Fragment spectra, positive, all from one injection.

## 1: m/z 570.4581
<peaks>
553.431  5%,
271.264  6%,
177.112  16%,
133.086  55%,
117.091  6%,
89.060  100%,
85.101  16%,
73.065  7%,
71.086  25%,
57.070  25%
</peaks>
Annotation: [M+NH4]+ of C29H60O9; a weak lead is CCCCCCCCCCCCCOCCOCCOCCOCCOCCOCCOCCOCCO or something close to it. Likely class: Organooxygen compounds. Confidence 0.52. tR 308 s.
Chance of each structure for C29H60O9 [M+NH4]+: CCCCCCCCCCCCCOCCOCCOCCOCCOCCOCCOCCOCCO, p=0.41; CC(C)CCCCCCCCCCOCCOCCOCCOCCOCCOCCOCCOCCO, p=0.10; none of these, p=0.49
Peak assignments: 553.431 C29H61O9+ loss of NH3; 271.264 C17H35O2+; 177.112 C8H17O4+; 133.086 C6H13O3+; 117.091 C6H13O2+; 89.060 C4H9O2+; 85.101 C6H13+; 73.065 C4H9O+; 71.086 C5H11+; 57.070 C4H9+

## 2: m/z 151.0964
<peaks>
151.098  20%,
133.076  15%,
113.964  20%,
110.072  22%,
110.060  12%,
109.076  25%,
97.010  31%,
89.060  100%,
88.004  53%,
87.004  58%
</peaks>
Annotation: Ion formula probably C6H15O4+. Possibly formed in the source. tR 309 s.

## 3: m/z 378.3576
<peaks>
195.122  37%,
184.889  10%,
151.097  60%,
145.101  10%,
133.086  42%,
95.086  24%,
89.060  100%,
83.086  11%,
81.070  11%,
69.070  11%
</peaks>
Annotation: Ion formula probably C21H48NO4+. A better scan would help confirm this. Confidence 0.72. tR 309 s.
Chance of each structure for C21H44O4 [M+NH4]+: 2-[2-(2-pentadecoxyethoxy)ethoxy]ethanol, CCCCCCCCCCCCCCCOCCOCCOCCO, p=0.24; 1-[2-[2-(2-heptoxyethoxy)ethoxy]ethoxy]octane, CCCCCCCCOCCOCCOCCOCCCCCCC, p=0.05; none of these, p=0.71
Peak assignments: 151.097 C6H15O4+; 95.086 C7H11+; 83.086 C6H11+; 81.070 C6H9+; 69.070 C5H9+

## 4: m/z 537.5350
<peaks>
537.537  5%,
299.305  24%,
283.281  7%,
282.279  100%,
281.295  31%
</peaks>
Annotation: [M+H]+ of C34H68N2O2; a weak lead is N-[2-(hexadecanoylamino)ethyl]hexadecanamide, CCCCCCCCCCCCCCCC(=O)NCCNC(=O)CCCCCCCCCCCCCCC or something close to it. Likely class: Fatty Acyls. Confidence 0.68. tR 310 s.
Chance of each structure for C34H68N2O2 [M+H]+: N-[2-(hexadecanoylamino)ethyl]hexadecanamide, CCCCCCCCCCCCCCCC(=O)NCCNC(=O)CCCCCCCCCCCCCCC, p=0.68; none of these, p=0.32
Peak assignments: 537.537 precursor; 299.305 C18H39N2O+; 282.279 C18H36NO+; 281.295 C18H37N2+

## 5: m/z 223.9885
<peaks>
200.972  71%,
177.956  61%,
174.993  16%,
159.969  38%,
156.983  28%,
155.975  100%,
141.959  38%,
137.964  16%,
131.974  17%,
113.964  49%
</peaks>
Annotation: Likely inorganic or metal-containing ion. Confidence 0.80. tR 310 s.

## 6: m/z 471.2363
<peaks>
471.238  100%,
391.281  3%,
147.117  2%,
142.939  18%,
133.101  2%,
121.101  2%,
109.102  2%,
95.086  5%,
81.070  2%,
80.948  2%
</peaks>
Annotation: Mass differences fit SO3 to 391.281. Low-mass fragments fit 147.117 C11H15+, 133.101 C10H13+, 121.101 C9H13+, 109.102 C8H13+, 95.086 C7H11+, 81.070 C6H9+. tR 311 s.

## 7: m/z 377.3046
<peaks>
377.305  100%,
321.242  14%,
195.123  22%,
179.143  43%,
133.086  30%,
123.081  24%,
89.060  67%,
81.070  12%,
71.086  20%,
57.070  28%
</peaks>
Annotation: Ion formula probably C24H41O3+. Confidence 0.52. tR 312 s.
Chance of each structure for C24H40O3 [M+H]+: CCCCCc1oc(C=CCCCCCCCCCCC(=O)O)c(C)c1C (in silico), p=0.20; none of these, p=0.80
Peak assignments: 377.305 precursor; 321.242 C20H33O3+ loss of C4H8; 179.143 C12H19O+ loss of C12H22O2; 123.081 C8H11O+; 81.070 C6H9+; 71.086 C5H11+; 57.070 C4H9+

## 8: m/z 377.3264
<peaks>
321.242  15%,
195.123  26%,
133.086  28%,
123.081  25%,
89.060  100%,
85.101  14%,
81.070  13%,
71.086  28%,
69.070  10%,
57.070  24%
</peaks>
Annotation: [M+H]+ of C21H44O5; a weak lead is 2-[2-[2-(2-tridecoxyethoxy)ethoxy]ethoxy]ethanol, CCCCCCCCCCCCCOCCOCCOCCOCCO or something close to it. Confidence 0.58. tR 312 s.
Chance of each structure for C21H44O5 [M+H]+: 2-[2-[2-(2-tridecoxyethoxy)ethoxy]ethoxy]ethanol, CCCCCCCCCCCCCOCCOCCOCCOCCO, p=0.58; none of these, p=0.42
Peak assignments: 195.123 C8H19O5+ loss of C13H26; 123.081 C8H11O+; 85.101 C6H13+; 81.070 C6H9+; 71.086 C5H11+; 69.070 C5H9+; 57.070 C4H9+

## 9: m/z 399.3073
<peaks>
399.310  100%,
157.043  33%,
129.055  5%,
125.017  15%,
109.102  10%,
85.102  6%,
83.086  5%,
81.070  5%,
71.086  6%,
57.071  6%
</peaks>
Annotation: Ion formula probably C21H44NaO5+. Another ion of the same compound would help confirm this. Confidence 0.66. tR 313 s.
Peak assignments: 399.310 precursor; 129.055 C6H9O3+; 109.102 C8H13+; 85.102 C6H13+; 83.086 C6H11+; 81.070 C6H9+; 71.086 C5H11+; 57.071 C4H9+

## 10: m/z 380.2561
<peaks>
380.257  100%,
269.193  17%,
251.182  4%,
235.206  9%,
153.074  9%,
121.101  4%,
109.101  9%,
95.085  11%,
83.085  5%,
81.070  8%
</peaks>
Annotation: Ion formula probably C20H39KNO3+. Another ion of the same compound would help confirm this. Confidence 0.51. tR 314 s.
Peak assignments: 380.257 precursor; 235.206 C16H27O+ loss of C4H12KNO2; 121.101 C9H13+; 109.101 C8H13+; 95.085 C7H11+; 83.085 C6H11+; 81.070 C6H9+

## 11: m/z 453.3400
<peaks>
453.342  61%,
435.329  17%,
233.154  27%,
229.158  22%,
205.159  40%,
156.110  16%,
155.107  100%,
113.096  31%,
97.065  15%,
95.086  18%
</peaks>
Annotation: Candidate ion formulas, none certain: C27H49O3S+ (score 0.45, explains 95%). Mass differences fit H2O to 435.329. Low-mass fragments fit 97.065 C6H9O+, 95.086 C7H11+. tR 315 s.

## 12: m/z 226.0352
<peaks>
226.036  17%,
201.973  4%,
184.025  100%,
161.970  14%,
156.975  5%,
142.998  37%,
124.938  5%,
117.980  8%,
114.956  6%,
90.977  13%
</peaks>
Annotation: Likely inorganic or metal-containing ion. A better scan would help confirm this. Confidence 0.78. tR 317 s.

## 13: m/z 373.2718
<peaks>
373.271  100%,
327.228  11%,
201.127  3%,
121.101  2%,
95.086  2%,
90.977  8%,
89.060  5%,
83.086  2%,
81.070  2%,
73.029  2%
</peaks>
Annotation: Low-mass fragments fit 121.101 C9H13+, 95.086 C7H11+, 89.060 C4H9O2+, 83.086 C6H11+, 81.070 C6H9+, 73.029 C3H5O2+. Often a marker: 89.060 (polyethylene glycol unit); isomers are possible. tR 317 s.

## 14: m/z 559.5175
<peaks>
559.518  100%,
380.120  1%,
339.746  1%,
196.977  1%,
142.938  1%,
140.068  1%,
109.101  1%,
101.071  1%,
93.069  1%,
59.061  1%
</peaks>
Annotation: The ion is C34H68N2NaO2+. Another ion of the same compound would help confirm this. Confidence 0.98. tR 318 s.
Peak assignments: 559.518 precursor; 140.068 C5H11NNaO2+; 109.101 C8H13+; 101.071 C4H9N2O+; 93.069 C7H9+; 59.061 C2H7N2+

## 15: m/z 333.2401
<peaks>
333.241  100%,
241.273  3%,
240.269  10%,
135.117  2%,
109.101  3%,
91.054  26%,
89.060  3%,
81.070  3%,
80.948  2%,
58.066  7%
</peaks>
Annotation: Ion formula probably C21H33O3+. A better scan would help confirm this. Confidence 0.70. tR 319 s.
Peak assignments: 333.241 precursor; 135.117 C10H15+ loss of C11H18O3; 109.101 C8H13+; 91.054 C7H7+; 81.070 C6H9+

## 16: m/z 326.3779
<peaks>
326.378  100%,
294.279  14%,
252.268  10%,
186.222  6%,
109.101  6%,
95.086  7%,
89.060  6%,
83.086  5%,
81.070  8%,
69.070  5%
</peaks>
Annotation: Ion formula probably C22H48N+. tR 320 s.

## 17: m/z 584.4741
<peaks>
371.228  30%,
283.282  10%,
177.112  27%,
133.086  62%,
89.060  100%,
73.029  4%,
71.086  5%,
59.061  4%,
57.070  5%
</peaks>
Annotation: [M+NH4]+ of C30H62O9; a weak lead is CCCCCCCCCCCCCCOCCOCCOCCOCCOCCOCCOCCOCCO or something close to it. Likely class: Organooxygen compounds. Confidence 0.58. tR 320 s.
Chance of each structure for C30H62O9 [M+NH4]+: CCCCCCCCCCCCCCOCCOCCOCCOCCOCCOCCOCCOCCO, p=0.58; none of these, p=0.42
Peak assignments: 371.228 C16H35O9+; 177.112 C8H17O4+; 133.086 C6H13O3+; 89.060 C4H9O2+; 73.029 C3H5O2+; 71.086 C5H11+; 57.070 C4H9+

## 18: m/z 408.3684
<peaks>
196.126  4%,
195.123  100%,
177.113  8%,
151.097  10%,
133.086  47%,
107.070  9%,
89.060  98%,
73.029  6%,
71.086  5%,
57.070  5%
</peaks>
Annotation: [M+NH4]+ of C22H46O5; a weak lead is 2-[2-[2-(2-tetradecoxyethoxy)ethoxy]ethoxy]ethanol, CCCCCCCCCCCCCCOCCOCCOCCOCCO or something close to it. Confidence 0.64. tR 323 s.
Chance of each structure for C22H46O5 [M+NH4]+: 2-[2-[2-(2-tetradecoxyethoxy)ethoxy]ethoxy]ethanol, CCCCCCCCCCCCCCOCCOCCOCCOCCO, p=0.64; none of these, p=0.36
Peak assignments: 195.123 C8H19O5+; 151.097 C6H15O4+; 107.070 C4H11O3+; 73.029 C3H5O2+; 71.086 C5H11+; 57.070 C4H9+

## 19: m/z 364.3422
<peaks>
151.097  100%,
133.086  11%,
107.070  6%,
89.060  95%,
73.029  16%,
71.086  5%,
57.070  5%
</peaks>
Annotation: [M+NH4]+ of C20H42O4; a weak lead is 2-[2-(2-tetradecoxyethoxy)ethoxy]ethanol, CCCCCCCCCCCCCCOCCOCCOCCO or something close to it. Confidence 0.52. tR 323 s.
Chance of each structure for C20H42O4 [M+NH4]+: 2-[2-(2-tetradecoxyethoxy)ethoxy]ethanol, CCCCCCCCCCCCCCOCCOCCOCCO, p=0.52; 2-[2-(2-tetradecan-2-yloxyethoxy)ethoxy]ethanol, CCCCCCCCCCCCC(C)OCCOCCOCCO, p=0.05; none of these, p=0.43
Peak assignments: 151.097 C6H15O4+; 107.070 C4H11O3+; 73.029 C3H5O2+; 71.086 C5H11+; 57.070 C4H9+

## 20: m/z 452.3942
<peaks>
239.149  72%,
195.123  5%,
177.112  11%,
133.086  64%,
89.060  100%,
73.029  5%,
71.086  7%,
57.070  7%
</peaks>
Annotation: [M+NH4]+ of C24H50O6; probably CCCCCCCCCCCCCCOCCOCCOCCOCCOCCO or a near isomer. Confidence 0.74. tR 323 s.
Chance of each structure for C24H50O6 [M+NH4]+: CCCCCCCCCCCCCCOCCOCCOCCOCCOCCO, p=0.74; none of these, p=0.26
Peak assignments: 239.149 C10H23O6+; 195.123 C8H19O5+; 73.029 C3H5O2+; 71.086 C5H11+; 57.070 C4H9+

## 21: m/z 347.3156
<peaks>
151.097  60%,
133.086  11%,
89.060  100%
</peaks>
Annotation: [M+H]+ of C20H42O4; probably 2-[2-(2-tetradecoxyethoxy)ethoxy]ethanol, CCCCCCCCCCCCCCOCCOCCOCCO or a near isomer. Confidence 0.74. tR 325 s.
Chance of each structure for C20H42O4 [M+H]+: 2-[2-(2-tetradecoxyethoxy)ethoxy]ethanol, CCCCCCCCCCCCCCOCCOCCOCCO, p=0.74; none of these, p=0.26
Peak assignments: 151.097 C6H15O4+ loss of C14H28

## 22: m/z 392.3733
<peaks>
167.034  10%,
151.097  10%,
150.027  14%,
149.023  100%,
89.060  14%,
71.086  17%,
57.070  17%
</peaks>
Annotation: Ion C22H50NO4+, likely [M+NH4]+ of C22H46O4; structure open. tR 325 s.

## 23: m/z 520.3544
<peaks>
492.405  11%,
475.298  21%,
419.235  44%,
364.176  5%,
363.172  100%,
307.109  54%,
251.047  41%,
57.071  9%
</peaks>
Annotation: Tentatively bis(2,4-ditert-butylphenyl) ethyl phosphate, CCOP(=O)(Oc1ccc(C(C)(C)C)cc1C(C)(C)C)Oc1ccc(C(C)(C)C)cc1C(C)(C)C (C30H47O4P, [M+NH4]+). Confidence 0.65. tR 326 s.
Chance of each structure for C30H47O4P [M+NH4]+: bis(2,4-ditert-butylphenyl) ethyl phosphate, CCOP(=O)(Oc1ccc(C(C)(C)C)cc1C(C)(C)C)Oc1ccc(C(C)(C)C)cc1C(C)(C)C, p=0.65; none of these, p=0.35
Peak assignments: 475.298 C28H44O4P+ loss of C2H7N; 419.235 C24H36O4P+ loss of C6H15N; 363.172 C20H28O4P+ loss of C10H23N; 307.109 C16H20O4P+; 251.047 C12H12O4P+; 57.071 C4H9+

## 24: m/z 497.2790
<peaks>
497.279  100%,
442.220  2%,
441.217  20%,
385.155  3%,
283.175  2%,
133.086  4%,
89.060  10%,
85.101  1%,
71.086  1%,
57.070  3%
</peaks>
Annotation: Ion formula probably C24H41N4O5S+. A better scan would help confirm this. Confidence 0.61. tR 327 s.
Chance of each structure for C24H40N4O5S [M+H]+: Cc1c(C)c(S(=O)(=O)NC(N)=NCCCC(N)C(=O)OC(C)(C)C)c(C)c2c1OC(C)(C)CC2, p=0.31; none of these, p=0.69
Peak assignments: 497.279 precursor; 441.217 C20H33N4O5S+ loss of C4H8; 385.155 C16H25N4O5S+ loss of C8H16; 283.175 C13H23N4O3+; 85.101 C6H13+; 71.086 C5H11+; 57.070 C4H9+

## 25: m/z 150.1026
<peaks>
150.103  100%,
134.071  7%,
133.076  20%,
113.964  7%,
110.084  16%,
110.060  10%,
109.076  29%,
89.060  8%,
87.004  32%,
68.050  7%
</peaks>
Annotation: The ion is C8H12N3+. Confidence 0.98. tR 327 s.
Peak assignments: 150.103 precursor; 134.071 C7H8N3+ loss of CH4; 133.076 C8H9N2+ loss of NH3; 109.076 C6H9N2+ loss of C2H3N; 68.050 C4H6N+ loss of C4H6N2

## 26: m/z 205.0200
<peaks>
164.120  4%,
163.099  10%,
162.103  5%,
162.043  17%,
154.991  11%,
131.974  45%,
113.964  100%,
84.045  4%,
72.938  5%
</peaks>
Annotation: Likely inorganic or metal-containing ion. Confidence 0.80. tR 328 s.

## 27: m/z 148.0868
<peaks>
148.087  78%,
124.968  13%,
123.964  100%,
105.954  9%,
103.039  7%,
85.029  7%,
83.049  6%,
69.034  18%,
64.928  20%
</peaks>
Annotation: Ion formula probably C8H10N3+. A better scan would help confirm this. Much of the strong signal is not assigned to this ion. tR 330 s.

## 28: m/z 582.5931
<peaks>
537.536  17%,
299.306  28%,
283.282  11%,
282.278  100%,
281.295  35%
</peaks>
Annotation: Ion C36H76N3O2+, likely [M+NH4]+ of C36H72N2O2; structure open. Confidence 0.76. tR 330 s.
Chance of each structure for C36H72N2O2 [M+NH4]+: N-[2-(hexadecanoylamino)ethyl]octadecanamide, CCCCCCCCCCCCCCCCCC(=O)NCCNC(=O)CCCCCCCCCCCCCCC, p=0.58; none of these, p=0.42
Peak assignments: 537.536 C34H69N2O2+ loss of C2H7N; 299.306 C18H39N2O+; 282.278 C18H36NO+; 281.295 C18H37N2+

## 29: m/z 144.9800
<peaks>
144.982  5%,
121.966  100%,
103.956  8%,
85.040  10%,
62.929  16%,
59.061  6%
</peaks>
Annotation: Likely inorganic or metal-containing ion. A better scan would help confirm this. Confidence 0.78. tR 331 s.

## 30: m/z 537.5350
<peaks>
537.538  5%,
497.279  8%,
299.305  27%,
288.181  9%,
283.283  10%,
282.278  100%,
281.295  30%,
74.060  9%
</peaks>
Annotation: [M+H]+ of C34H68N2O2; a weak lead is N-[2-(hexadecanoylamino)ethyl]hexadecanamide, CCCCCCCCCCCCCCCC(=O)NCCNC(=O)CCCCCCCCCCCCCCC or something close to it. Confidence 0.67. tR 332 s.
Chance of each structure for C34H68N2O2 [M+H]+: N-[2-(hexadecanoylamino)ethyl]hexadecanamide, CCCCCCCCCCCCCCCC(=O)NCCNC(=O)CCCCCCCCCCCCCCC, p=0.67; none of these, p=0.33
Peak assignments: 537.538 precursor; 299.305 C18H39N2O+; 282.278 C18H36NO+; 281.295 C18H37N2+; 74.060 C3H8NO+

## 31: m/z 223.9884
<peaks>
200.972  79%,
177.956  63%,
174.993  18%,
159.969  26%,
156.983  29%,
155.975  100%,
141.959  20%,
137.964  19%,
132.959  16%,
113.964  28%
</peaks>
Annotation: Likely inorganic or metal-containing ion. Confidence 0.80. tR 333 s.

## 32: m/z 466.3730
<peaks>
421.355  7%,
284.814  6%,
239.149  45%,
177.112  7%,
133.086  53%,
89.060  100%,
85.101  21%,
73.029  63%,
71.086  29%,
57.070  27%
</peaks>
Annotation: Ion C24H52NO7+, likely [M+NH4]+ of C24H48O7; structure open. A better scan would help confirm this. Confidence 0.84. tR 333 s.
Chance of each structure for C24H48O7 [M+NH4]+: CCCCCCCCCCCCCOCCOCCOCCOCCOCC(=O)OC, p=0.45; CCCCCCCCCCCCCOCCOCCOCCOCCOCCC(=O)O, p=0.14; none of these, p=0.41
Peak assignments: 421.355 C23H49O6+ loss of CH3NO; 239.149 C10H23O6+; 85.101 C6H13+; 73.029 C3H5O2+; 71.086 C5H11+; 57.070 C4H9+

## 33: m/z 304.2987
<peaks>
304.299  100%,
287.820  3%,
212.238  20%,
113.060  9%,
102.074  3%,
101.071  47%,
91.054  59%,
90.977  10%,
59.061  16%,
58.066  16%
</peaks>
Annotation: [M]+ of C21H38N; probably Benzododecinium, CCCCCCCCCCCC[N+](C)(C)Cc1ccccc1 or a near isomer. Confidence 0.73. tR 334 s.
Chance of each structure for C21H38N [M]+: Benzododecinium, CCCCCCCCCCCC[N+](C)(C)Cc1ccccc1, p=0.73; none of these, p=0.27
Peak assignments: 304.299 precursor; 212.238 C14H30N+ loss of C7H8; 91.054 C7H7+; 58.066 C3H8N+

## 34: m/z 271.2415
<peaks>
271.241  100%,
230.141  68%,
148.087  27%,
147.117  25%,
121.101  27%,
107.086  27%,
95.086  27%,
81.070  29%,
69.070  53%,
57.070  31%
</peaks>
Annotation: Ion formula probably C20H31+. Confidence 0.78. tR 335 s.
Peak assignments: 271.241 precursor; 147.117 C11H15+ loss of C9H16; 121.101 C9H13+ loss of C11H18; 107.086 C8H11+ loss of C12H20; 95.086 C7H11+ loss of C13H20; 81.070 C6H9+ loss of C14H22; 69.070 C5H9+; 57.070 C4H9+

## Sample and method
Source given for the study: environmental samples
Acquired on: Q Exactive
Preparation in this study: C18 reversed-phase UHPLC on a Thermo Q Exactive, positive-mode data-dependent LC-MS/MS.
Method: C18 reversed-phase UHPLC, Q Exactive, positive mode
Study: EMP 500 Metabolomics
Repository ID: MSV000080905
